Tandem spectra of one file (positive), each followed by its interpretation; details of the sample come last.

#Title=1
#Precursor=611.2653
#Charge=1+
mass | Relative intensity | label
126.0220 | 740 | C2H8NO3S+
199.1483 | 88 | C15H19+
208.0638 | 405 | C7H14NO4S+
209.1324 | 97 | 
227.1428 | 213 | C16H19O+
235.1478 | 145 | 
253.1581 | 181 | 
317.2257 | 263 | 
318.2293 | 78 | 
335.2361 | 1000 | 
336.2396 | 272 | 
353.2471 | 180 | 
460.2516 | 531 | 
461.2546 | 187 | 
462.2603 | 72 | 
478.2622 | 929 | 
479.2654 | 317 | 
480.2686 | 100 | 
496.2729 | 154 | C23H46NO6S2+ (C3HNO4 lost)
514.2837 | 340 | C26H44NO7S+ (H3NO3S lost)
515.2873 | 119 | 
531.3108 | 73 | C26H47N2O7S+ (SO3 lost)
Result: Likely formula C26H43NO10S2 ([M+NH4]+, ion C26H47N2O10S2+). Likely class: Steroids and steroid derivatives. RT = 178 s

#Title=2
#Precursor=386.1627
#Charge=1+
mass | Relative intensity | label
70.0654 | 20 | 
81.0699 | 23 | 
109.0649 | 22 | 
126.0220 | 88 | C2H8NO3S+
137.0961 | 23 | 
147.0805 | 37 | 
161.0959 | 27 | 
165.0910 | 1000 | C10H13O2+
166.0944 | 117 | 
180.1019 | 33 | 
234.0791 | 125 | C9H16NO4S+ (C9H12O2 lost)
243.1372 | 33 | 
251.1793 | 34 | 
261.1481 | 89 | C16H21O3+ (C2H7NO3S lost)
269.1893 | 53 | 
275.1634 | 45 | C17H23O3+ (CH5NO3S lost)
316.1906 | 32 | 
386.1622 | 34 | C18H28NO6S+ precursor
Result: [M+H]+ of C18H27NO6S; best candidate, uncertain: alpha-CEHC taurine, Cc1c(C)c2c(c(C)c1O)CCC(C)(CCC(=O)NCCS(=O)(=O)O)O2. Likely class: Benzopyrans. RT = 178 s.
Candidates for C18H27NO6S [M+H]+, with the chance of each: alpha-CEHC taurine, Cc1c(C)c2c(c(C)c1O)CCC(C)(CCC(=O)NCCS(=O)(=O)O)O2 0.67; something else 0.33

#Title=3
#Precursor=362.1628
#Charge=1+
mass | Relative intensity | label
70.0654 | 51 | C4H8N+
81.0700 | 64 | C6H9+
95.0855 | 73 | C7H11+
107.0855 | 89 | C8H11+
110.0601 | 45 | C6H8NO+
119.0857 | 45 | C9H11+
121.1013 | 104 | C9H13+
126.0220 | 69 | C2H8NO3S+
135.0806 | 89 | C9H11O+
135.1169 | 55 | C10H15+
148.0755 | 56 | C9H10NO+
149.0960 | 86 | C10H13O+
163.1480 | 152 | C12H19+ (C4H9NO6S lost)
166.0861 | 68 | C9H12NO2+ (C7H16O4S lost)
173.1324 | 79 | C13H17+ (C3H11NO6S lost)
191.1431 | 559 | C13H19O+ (C3H9NO5S lost)
192.1465 | 95 | 
219.1379 | 1000 | C14H19O2+ (C2H9NO4S lost)
220.1414 | 161 | 
336.1912 | 104 | 
344.1526 | 130 | C16H26NO5S+ (H2O lost)
345.1697 | 70 | 
Result: Tentative composition C16H28NO6S+. This ion alone may not settle the call. RT = 179 s

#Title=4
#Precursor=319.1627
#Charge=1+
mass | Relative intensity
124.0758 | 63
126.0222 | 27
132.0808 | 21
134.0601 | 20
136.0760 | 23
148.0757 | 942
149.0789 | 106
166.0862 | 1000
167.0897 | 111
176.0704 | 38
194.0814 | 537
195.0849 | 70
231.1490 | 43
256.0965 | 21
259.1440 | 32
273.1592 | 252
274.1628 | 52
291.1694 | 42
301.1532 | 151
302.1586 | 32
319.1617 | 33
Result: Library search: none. Candidate ion formulas, none certain: C15H24N2NaO4+ 0.08. Losses from the precursor: H2O to 301.1532, CH2O2 to 273.1592. RT = 179 s

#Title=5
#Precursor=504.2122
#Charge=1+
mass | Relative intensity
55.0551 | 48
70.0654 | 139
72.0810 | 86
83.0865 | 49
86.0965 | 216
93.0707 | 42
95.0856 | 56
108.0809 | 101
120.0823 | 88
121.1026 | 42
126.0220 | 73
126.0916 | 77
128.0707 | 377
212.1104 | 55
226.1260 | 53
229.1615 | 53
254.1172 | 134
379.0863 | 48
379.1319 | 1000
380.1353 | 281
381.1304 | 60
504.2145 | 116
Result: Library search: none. No formula scored well. Small ions: 108.0809 C7H10N+, 95.0856 C7H11+, 86.0965 C5H12N+, 72.0810 C4H10N+, 70.0654 C4H8N+. Possible markers: 86.0965 (leucine or isoleucine immonium). RT = 180 s

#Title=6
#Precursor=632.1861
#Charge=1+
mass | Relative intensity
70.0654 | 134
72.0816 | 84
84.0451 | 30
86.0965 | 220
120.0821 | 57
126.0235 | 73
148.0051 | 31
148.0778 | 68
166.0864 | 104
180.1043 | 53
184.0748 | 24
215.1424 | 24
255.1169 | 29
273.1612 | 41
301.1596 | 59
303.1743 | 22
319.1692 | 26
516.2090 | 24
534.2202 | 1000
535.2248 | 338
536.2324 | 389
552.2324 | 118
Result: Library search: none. No formula scored well. Losses from the precursor: SO3 to 552.2324. Small ions: 86.0965 C5H12N+, 72.0816 C4H10N+, 70.0654 C4H8N+. RT = 180 s

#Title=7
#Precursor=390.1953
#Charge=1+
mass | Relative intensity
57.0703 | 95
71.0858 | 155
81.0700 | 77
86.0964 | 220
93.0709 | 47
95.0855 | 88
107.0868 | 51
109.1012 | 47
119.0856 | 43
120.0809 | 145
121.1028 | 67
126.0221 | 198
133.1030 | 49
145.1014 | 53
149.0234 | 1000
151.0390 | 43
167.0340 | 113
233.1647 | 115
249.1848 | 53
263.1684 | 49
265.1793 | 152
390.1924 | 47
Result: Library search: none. No formula scored well. Small ions: 145.1014 C11H13+, 120.0809 C8H10N+, 107.0868 C8H11+, 95.0855 C7H11+, 86.0964 C5H12N+, 81.0700 C6H9+, 71.0858 C5H11+, 57.0703 C4H9+. Possible markers: 86.0964 (leucine or isoleucine immonium). RT = 180 s

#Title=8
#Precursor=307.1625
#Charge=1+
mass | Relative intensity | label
67.0545 | 189 | C5H7+
81.0700 | 361 | C6H9+
83.0856 | 298 | C6H11+
93.0707 | 211 | C7H9+
95.0855 | 433 | C7H11+
97.0648 | 354 | C6H9O+
107.0856 | 205 | C8H11+
108.0444 | 201 | C6H6NO+ (C10H17NO3 lost)
122.0600 | 476 | C7H8NO+ (C9H15NO3 lost)
124.0773 | 228 | 
138.0915 | 540 | C8H12NO+ (C8H11NO3 lost)
140.1071 | 232 | C8H14NO+ (C8H9NO3 lost)
150.0550 | 809 | C8H8NO2+ (C8H15NO2 lost)
164.0704 | 610 | C9H10NO2+ (C7H13NO2 lost)
216.1019 | 228 | C13H14NO2+ (C3H9NO2 lost)
230.1177 | 262 | C14H16NO2+ (C2H7NO2 lost)
243.1740 | 217 | 
244.1326 | 347 | C15H18NO2+ (CH5NO2 lost)
272.1275 | 879 | C16H18NO3+ (H2O + NH3 lost)
289.1531 | 1000 | C16H21N2O3+ (H2O lost)
290.1432 | 382 | 
291.1946 | 288 | 
Result: Composition C16H23N2O4+; not identified further. A better scan would help confirm this. RT = 181 s

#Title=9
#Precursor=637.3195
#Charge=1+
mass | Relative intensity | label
70.0653 | 150 | C4H8N+
72.0812 | 65 | C4H10N+
86.0965 | 114 | C5H12N+
120.0824 | 54 | 
126.0235 | 95 | 
148.0757 | 667 | C9H10NO+
166.0862 | 1000 | C9H12NO2+
167.0899 | 124 | 
194.0813 | 341 | C10H12NO3+
195.0879 | 51 | 
257.1320 | 60 | 
273.1590 | 411 | C16H21N2O2+
274.1667 | 83 | C13H24NO5+
291.1695 | 105 | C16H23N2O3+
301.1533 | 526 | 
302.1561 | 102 | 
319.1644 | 807 | C17H23N2O4+
320.1676 | 154 | 
335.2362 | 103 | C24H31O+
337.2534 | 92 | C24H33O+
462.2660 | 174 | C29H36NO4+ (C5H9N3O4 lost)
478.2609 | 82 | C29H36NO5+ (C5H9N3O3 lost)
Result: Tentative composition C34H45N4O8+. RT = 182 s

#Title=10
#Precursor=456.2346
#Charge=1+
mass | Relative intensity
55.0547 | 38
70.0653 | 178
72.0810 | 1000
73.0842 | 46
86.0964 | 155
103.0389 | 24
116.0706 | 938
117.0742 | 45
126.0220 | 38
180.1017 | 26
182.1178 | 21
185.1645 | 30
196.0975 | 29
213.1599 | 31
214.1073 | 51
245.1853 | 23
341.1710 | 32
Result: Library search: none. No formula scored well. Small ions: 116.0706 C5H10NO2+, 86.0964 C5H12N+, 72.0810 C4H10N+, 70.0653 C4H8N+. Possible markers: 86.0964 (leucine or isoleucine immonium), 70.0653 (proline immonium). RT = 183 s

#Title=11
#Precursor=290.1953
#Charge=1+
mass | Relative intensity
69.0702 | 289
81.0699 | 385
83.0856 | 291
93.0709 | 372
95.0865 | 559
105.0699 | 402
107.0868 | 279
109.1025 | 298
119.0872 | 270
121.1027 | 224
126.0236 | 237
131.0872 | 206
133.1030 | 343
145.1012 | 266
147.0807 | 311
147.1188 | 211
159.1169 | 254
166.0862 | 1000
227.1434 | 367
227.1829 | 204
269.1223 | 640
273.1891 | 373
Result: Tentative composition C14H28NO5+. A better scan would help confirm this. Much of the strong signal is not assigned to this ion. RT = 184 s

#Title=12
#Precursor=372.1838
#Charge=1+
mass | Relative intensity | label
81.0699 | 41 | C6H9+
95.0855 | 50 | C7H11+
107.0856 | 48 | C8H11+
119.0856 | 49 | C9H11+
126.0221 | 51 | C2H8NO3S+
131.0857 | 51 | C10H11+
133.1015 | 43 | C10H13+
145.1013 | 208 | C11H13+
147.1169 | 42 | C11H15+
159.1167 | 207 | C12H15+
173.1327 | 42 | C13H17+ (C5H13NO5S lost)
191.1067 | 138 | C12H15O2+ (C6H15NO3S lost)
201.1640 | 228 | C15H21+ (C3H9NO5S lost)
205.1224 | 83 | C13H17O2+ (C5H13NO3S lost)
219.1743 | 75 | C15H23O+ (C3H7NO4S lost)
247.1329 | 89 | C15H19O3+ (C3H11NO2S lost)
247.1417 | 78 | 
247.1689 | 1000 | C16H23O2+ (C2H7NO3S lost)
248.1723 | 204 | 
353.2474 | 116 | 
354.2509 | 43 | 
372.1841 | 69 | C18H30NO5S+ precursor
Result: Tentative composition C18H30NO5S+. RT = 184 s

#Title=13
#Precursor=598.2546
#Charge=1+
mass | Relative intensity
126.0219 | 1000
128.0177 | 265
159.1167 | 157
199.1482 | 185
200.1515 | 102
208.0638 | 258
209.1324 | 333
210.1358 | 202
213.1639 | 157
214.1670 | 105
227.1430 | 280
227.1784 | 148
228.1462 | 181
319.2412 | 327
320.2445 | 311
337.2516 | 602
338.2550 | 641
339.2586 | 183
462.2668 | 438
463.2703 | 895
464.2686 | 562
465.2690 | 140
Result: Tentative composition C26H46NO10S2+. The selected precursor is its M+2 isotope peak. RT = 185 s

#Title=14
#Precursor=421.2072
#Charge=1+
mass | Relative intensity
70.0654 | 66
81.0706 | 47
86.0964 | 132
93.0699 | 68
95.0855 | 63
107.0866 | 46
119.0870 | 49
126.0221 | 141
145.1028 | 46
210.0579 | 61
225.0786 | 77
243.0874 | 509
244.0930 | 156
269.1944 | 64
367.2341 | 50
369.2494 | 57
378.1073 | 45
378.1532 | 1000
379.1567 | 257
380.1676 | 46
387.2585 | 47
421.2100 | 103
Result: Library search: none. No formula scored well. Small ions: 95.0855 C7H11+, 93.0699 C7H9+, 86.0964 C5H12N+, 70.0654 C4H8N+. RT = 185 s

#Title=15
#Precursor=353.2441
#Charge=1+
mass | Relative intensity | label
81.0700 | 153 | C6H9+
95.0855 | 142 | C7H11+
105.0700 | 104 | C8H9+
107.0867 | 138 | C8H11+
109.1012 | 172 | C8H13+
119.0857 | 119 | C9H11+
121.1014 | 119 | C9H13+
127.1117 | 111 | C8H15O+
145.1014 | 159 | C11H13+
147.1170 | 132 | C11H15+
157.1011 | 118 | C12H13+ (C12H20O2 lost)
159.1169 | 152 | C12H15+ (C12H18O2 lost)
211.1480 | 248 | C16H19+ (C8H14O2 lost)
227.1067 | 128 | C15H15O2+ (C9H18 lost)
228.1137 | 146 | 
229.1222 | 1000 | C15H17O2+ (C9H16 lost)
230.1258 | 115 | 
253.1947 | 125 | C19H25+ (C5H8O2 lost)
271.1689 | 130 | C18H23O2+ (C6H10 lost)
316.1982 | 165 | 
335.2416 | 164 | 
353.2473 | 580 | C24H33O2+ precursor
Result: Tentative composition C24H33O2+. May be an in-source fragment. RT = 186 s

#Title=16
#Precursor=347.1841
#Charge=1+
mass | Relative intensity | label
81.0700 | 161 | C6H9+
95.0855 | 166 | C7H11+
107.0855 | 224 | C8H11+
109.1012 | 159 | C8H13+
145.0648 | 166 | C10H9O+
147.0806 | 321 | C10H11O+
163.0753 | 243 | C10H11O2+ (C10H16O3 lost)
224.0919 | 167 | 
225.1637 | 205 | C17H21+ (C3H6O5 lost)
243.1734 | 143 | C17H23O+ (C3H4O4 lost)
255.1779 | 142 | 
265.1581 | 146 | C19H21O+ (CH6O4 lost)
267.1737 | 426 | C19H23O+ (CH4O4 lost)
283.1685 | 409 | C19H23O2+ (CH2O2 + H2O lost)
285.1839 | 485 | C19H25O2+ (CH2O3 lost)
289.1790 | 240 | C18H25O3+ (C2H2O2 lost)
301.1792 | 347 | C19H25O3+ (CH2O2 lost)
303.1945 | 405 | C19H27O3+ (CO2 lost)
313.1790 | 299 | 
329.1793 | 270 | 
331.1897 | 1000 | 
347.1849 | 316 | C20H27O5+ precursor
Result: Composition C20H27O5+; not identified further. RT = 187 s

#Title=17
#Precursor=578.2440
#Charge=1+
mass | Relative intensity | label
70.0660 | 104 | C4H8N+
81.0700 | 102 | C6H9+
86.0973 | 158 | C5H12N+
107.0855 | 115 | C8H11+
126.0220 | 973 | C2H8NO3S+
133.1030 | 97 | C7H17S+
145.1012 | 102 | C11H13+
147.1170 | 89 | C11H15+
159.1167 | 200 | C12H15+
199.1483 | 168 | C15H19+
208.0637 | 230 | C7H14NO4S+
209.1326 | 278 | C16H17+
211.1480 | 114 | C16H19+
213.1637 | 201 | C16H21+
227.1431 | 232 | C16H19O+
227.1829 | 116 | C14H27S+
319.2415 | 333 | C24H31+
320.2441 | 106 | 
337.2519 | 731 | C24H33O+
338.2555 | 196 | 
462.2671 | 1000 | 
463.2710 | 296 | 
Result: [M+H-H2O]+ of C26H45NO10S2; a weak lead is 3-Sulfocholyltaurine, CC(CCC(=O)NCCS(=O)(=O)O)C1CCC2C3C(O)CC4CC(OS(=O)(=O)O)CCC4(C)C3CC(O)C12C or something close to it. Likely class: Steroids and steroid derivatives. RT = 188 s.
Candidates, with the chance of each: 3-Sulfocholyltaurine, CC(CCC(=O)NCCS(=O)(=O)O)C1CCC2C3C(O)CC4CC(OS(=O)(=O)O)CCC4(C)C3CC(O)C12C as [M+H-H2O]+ 0.20; CC(CCC(=O)NCCS(=O)(=O)O)C1CCC2C3C(OS(=O)(=O)O)CC4CC(O)CCC4(C)C3CC(O)C12C as [M+H-H2O]+ 0.07; CC(CCC(=O)NCCS(=O)(=O)O)C1CCC2C3C(O)C=C4CC(OS(=O)(=O)O)CCC4(C)C3CCC12C as [M+H]+ 0.06; something else 0.67

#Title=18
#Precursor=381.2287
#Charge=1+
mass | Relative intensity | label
81.0700 | 93 | C6H9+
91.0543 | 70 | C7H7+
95.0856 | 95 | C7H11+
105.0698 | 164 | C8H9+
107.0856 | 96 | C8H11+
119.0856 | 110 | C9H11+
121.1013 | 61 | C9H13+
126.0222 | 73 | 
147.1170 | 464 | C11H15+
175.1118 | 1000 | C12H15O+
176.1153 | 142 | 
193.1226 | 753 | C12H17O2+ (C9H16O4 lost)
194.1260 | 115 | 
228.0477 | 229 | 
283.1689 | 85 | C19H23O2+ (C2H10O4 lost)
301.1583 | 233 | 
317.1740 | 61 | C19H25O4+ (C2H8O2 lost)
327.1953 | 62 | C21H27O3+ (3 H2O lost)
345.2058 | 501 | C21H29O4+ (2 H2O lost)
346.2077 | 173 | 
363.2168 | 629 | C21H31O5+ (H2O lost)
364.2193 | 202 | 
Result: Likely formula C21H32O6 ([M+H]+, ion C21H33O6+). RT = 188 s

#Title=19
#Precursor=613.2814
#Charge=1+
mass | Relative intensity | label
107.0855 | 41 | C8H11+
126.0220 | 460 | C2H8NO3S+
159.1168 | 74 | C12H15+
199.1483 | 82 | C15H19+
208.0638 | 147 | C7H14NO4S+
209.1325 | 175 | 
213.1639 | 82 | C16H21+
227.1431 | 175 | C16H19O+
227.1783 | 74 | C17H23+
241.1948 | 52 | C18H25+
319.2414 | 254 | 
320.2448 | 72 | 
337.2519 | 510 | 
338.2553 | 143 | 
462.2673 | 1000 | 
463.2706 | 343 | 
464.2685 | 62 | 
480.2780 | 315 | 
481.2814 | 99 | 
498.2888 | 175 | C23H48NO6S2+ (C3HNO4 lost)
499.2924 | 59 | 
516.2992 | 66 | C26H46NO7S+ (H3NO3S lost)
Result: [M+NH4]+ of C26H45NO10S2; a weak lead is 3-Sulfocholyltaurine, CC(CCC(=O)NCCS(=O)(=O)O)C1CCC2C3C(O)CC4CC(OS(=O)(=O)O)CCC4(C)C3CC(O)C12C or something close to it. Likely class: Steroids and steroid derivatives. RT = 189 s.
Candidates for C26H45NO10S2 [M+NH4]+, with the chance of each: 3-Sulfocholyltaurine, CC(CCC(=O)NCCS(=O)(=O)O)C1CCC2C3C(O)CC4CC(OS(=O)(=O)O)CCC4(C)C3CC(O)C12C 0.28; CC(CCC(=O)NCCS(=O)(=O)O)C1CCC2C3C(OS(=O)(=O)O)CC4CC(O)CCC4(C)C3CC(O)C12C 0.14; CC(CCC(=O)NCCS(=O)(=O)O)C1CCC2C3C(O)CC4CC(O)CCC4(C)C3CC(OS(=O)(=O)O)C12C (in silico) 0.03; something else 0.55

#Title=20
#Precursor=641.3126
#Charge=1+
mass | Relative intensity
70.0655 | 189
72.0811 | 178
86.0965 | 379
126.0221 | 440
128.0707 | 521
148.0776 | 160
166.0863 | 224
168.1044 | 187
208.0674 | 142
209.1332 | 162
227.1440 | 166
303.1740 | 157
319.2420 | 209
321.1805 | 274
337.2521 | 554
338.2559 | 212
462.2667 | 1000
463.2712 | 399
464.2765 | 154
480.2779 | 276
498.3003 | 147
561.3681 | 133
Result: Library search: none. No formula scored well. Small ions: 86.0965 C5H12N+, 72.0811 C4H10N+, 70.0655 C4H8N+. Possible markers: 86.0965 (leucine or isoleucine immonium), 70.0655 (proline immonium). RT = 189 s

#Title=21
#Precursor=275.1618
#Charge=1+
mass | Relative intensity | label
81.0699 | 133 | C6H9+ (C11H14O3 lost)
95.0854 | 294 | C7H11+ (C10H12O3 lost)
97.0658 | 90 | C6H9O+ (C11H14O2 lost)
105.0700 | 90 | C8H9+ (C9H14O3 lost)
107.0492 | 256 | C7H7O+ (C10H16O2 lost)
107.0856 | 99 | C8H11+ (C9H12O3 lost)
109.1012 | 189 | C8H13+ (C9H10O3 lost)
119.0858 | 78 | C9H11+ (C8H12O3 lost)
121.1012 | 158 | C9H13+ (C8H10O3 lost)
126.0238 | 86 | 
133.0650 | 176 | C9H9O+ (C8H14O2 lost)
133.1014 | 87 | C10H13+ (C7H10O3 lost)
147.0805 | 476 | C10H11O+ (C7H12O2 lost)
159.0805 | 141 | C11H11O+ (C6H12O2 lost)
159.1167 | 78 | C12H15+ (C5H8O3 lost)
171.1171 | 91 | C13H15+ (C4H8O3 lost)
173.0963 | 170 | C12H13O+ (C5H10O2 lost)
211.1487 | 91 | C16H19+ (CH2O2 + H2O lost)
229.1589 | 375 | C16H21O+ (CH2O2 lost)
230.1612 | 97 | 
231.1419 | 82 | 
275.1636 | 1000 | C17H23O3+ precursor
Result: [M+H]+ of C17H22O3; best candidate, uncertain: Podocarpic acid, CC1(C(=O)O)CCCC2(C)c3cc(O)ccc3CCC12. Likely class: Prenol lipids. RT = 189 s.
Candidates for C17H22O3 [M+H]+, with the chance of each: Podocarpic acid, CC1(C(=O)O)CCCC2(C)c3cc(O)ccc3CCC12 0.55; 13-Hydroxy-8,11,13-podocarpatrien-18-oic acid, CC1(C(=O)O)CCCC2(C)c3ccc(O)cc3CCC12 0.16; something else 0.29

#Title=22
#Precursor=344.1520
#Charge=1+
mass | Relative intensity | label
81.0700 | 118 | C6H9+
86.0964 | 114 | C5H12N+
95.0854 | 96 | C7H11+
105.0700 | 90 | C8H9+
107.0857 | 107 | C8H11+
109.1014 | 110 | C8H13+
119.0856 | 99 | C9H11+
126.0222 | 151 | C2H8NO3S+
135.0806 | 354 | C9H11O+
159.1169 | 89 | C12H15+ (C4H11NO5S lost)
163.0753 | 94 | C10H11O2+ (C6H15NO3S lost)
175.1116 | 153 | C12H15O+ (C4H11NO4S lost)
177.1275 | 1000 | C12H17O+ (C4H9NO4S lost)
178.1310 | 147 | 
191.1433 | 317 | C13H19O+ (C3H7NO4S lost)
219.1379 | 285 | C14H19O2+ (C2H7NO3S lost)
221.1537 | 97 | C14H21O2+ (C2H5NO3S lost)
263.1641 | 108 | C16H23O3+ (H3NO2S lost)
281.1530 | 278 | 
299.1642 | 130 | 
327.1636 | 146 | 
344.1519 | 299 | C16H26NO5S+ precursor
Result: Likely formula C16H25NO5S ([M+H]+, ion C16H26NO5S+). RT = 189 s

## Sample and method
Sample origin: Mus musculus
Acquired on: Q-Exactive
Preparation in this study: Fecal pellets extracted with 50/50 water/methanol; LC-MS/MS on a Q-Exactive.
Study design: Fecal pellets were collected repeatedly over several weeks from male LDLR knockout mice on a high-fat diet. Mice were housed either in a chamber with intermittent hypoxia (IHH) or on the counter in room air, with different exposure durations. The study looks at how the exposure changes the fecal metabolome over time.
This injection: setting: In chamber; cage: 10; genotype: LDLR knockout; medium: high-fat diet; latitude and longitude as deposited: 32.84 N, 117.26 W; material: feces; time: collection 6; treatment: intermittent hypoxia (IHH); extract: 50/50 water/methanol; dose: 4 weeks
Title: Mouse Fecal Metabolites
Keywords: Mouse, Fecal, Feces
Accession: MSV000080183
